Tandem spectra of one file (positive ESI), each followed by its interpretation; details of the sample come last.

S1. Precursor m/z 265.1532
265.1546 (1000)(C14H21N2O3+ (precursor)) 263.0093 (43) 248.9785 (34) 203.0754 (39) 193.1377 (33)
178.0578 (83) 177.0533 (938)(C10H9O3+ (C4H12N2 lost)) 117.0351 (34) 106.0359 (39) 105.0318 (33)
Result: [M+H]+ of C14H20N2O3; probably Feruloylputrescine, COc1cc(C=CC(=O)NCCCCN)ccc1O or a near isomer. Estimated probability 0.74. RT = 1.4 min.
Chance of each structure for C14H20N2O3 [M+H]+: Feruloylputrescine, COc1cc(C=CC(=O)NCCCCN)ccc1O 0.44 | COc1ccc(C=CC(=O)NCCCCN)cc1O 0.21 | not listed 0.35

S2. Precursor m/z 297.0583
297.0548 (57) 213.9201 (130) 183.9060 (48) 178.8938 (109) 119.0304 (100)
106.0352 (52) 105.0328 (1000)(C7H5O+)
Result: Likely formula C13H12O8 ([M+H]+, ion C13H13O8+). A better scan would help confirm this. Estimated probability 0.72. RT = 1.4 min.
Chance of each structure for C13H12O8 [M+H]+: 2-(2-benzoyloxy-2-oxoethyl)-2-hydroxybutanedioic acid, O=C(O)CC(O)(CC(=O)OC(=O)c1ccccc1)C(=O)O 0.08 | 2-benzoyloxypropane-1,2,3-tricarboxylic acid, O=C(O)CC(CC(=O)O)(OC(=O)c1ccccc1)C(=O)O 0.05 | not listed 0.87

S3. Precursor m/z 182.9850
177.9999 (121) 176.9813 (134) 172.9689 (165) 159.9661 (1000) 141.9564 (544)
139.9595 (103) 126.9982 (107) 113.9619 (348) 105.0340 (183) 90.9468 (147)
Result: Reads as inorganic or metal-containing ion. A better scan would help confirm this. Estimated probability 0.78. RT = 1.5 min

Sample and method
Sample origin: Citrus sinensis
Mass spectrometer: maXis 4G
Run details: extract: ethanol (100%); material: leaf
Study: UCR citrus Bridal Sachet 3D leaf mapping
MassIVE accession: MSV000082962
